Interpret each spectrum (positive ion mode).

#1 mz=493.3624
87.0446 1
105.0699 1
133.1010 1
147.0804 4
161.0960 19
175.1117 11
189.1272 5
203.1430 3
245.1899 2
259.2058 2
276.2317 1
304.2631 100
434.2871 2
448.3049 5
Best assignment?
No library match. Formula candidates: C28H49N2O5+ (score 0.55, explains 96%). Assuming C28H49N2O5+: fragment formulas: 448.3049 C26H42NO5+, 304.2631 C20H34NO+, 189.1272 C13H17O+, 175.1117 C12H15O+, 161.0960 C11H13O+. RT = 5.9 min

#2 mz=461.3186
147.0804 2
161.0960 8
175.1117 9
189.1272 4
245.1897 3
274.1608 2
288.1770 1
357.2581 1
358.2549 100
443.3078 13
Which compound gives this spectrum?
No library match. Formula candidates: C30H41N2O2+ (score 0.26, explains 100%). Neutral losses: H2O to 443.3078. RT = 5.9 min

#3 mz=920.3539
87.0445 1
89.0602 72 C4H9O2+
115.0755 3
117.0546 2
121.0286 1
133.0859 28 C6H13O3+
149.0232 100 C8H5O3+
175.0389 2
177.1120 8 C8H17O4+
193.0495 70 C10H9O4+
237.0755 27 C12H13O5+
263.0907 3
281.1017 29 C14H17O6+
325.1278 9 C16H21O7+
369.1544 2
429.1176 2
473.1441 21 C24H25O10+
517.1705 4
561.1972 4 C28H33O12+
709.2110 4
What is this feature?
Ion C44H58NO20+, likely [M+NH4]+ of C44H54O20; structure open. RT = 6.0 min

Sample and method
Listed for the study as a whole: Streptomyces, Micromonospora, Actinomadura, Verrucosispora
MS platform: Q Exactive
Run details: time: 7 days; medium: medium A1; strain: PTE-003; method: Q Exactive, C18, positive mode; material: bacterial culture crude extract; extract: ethyl acetate
Project: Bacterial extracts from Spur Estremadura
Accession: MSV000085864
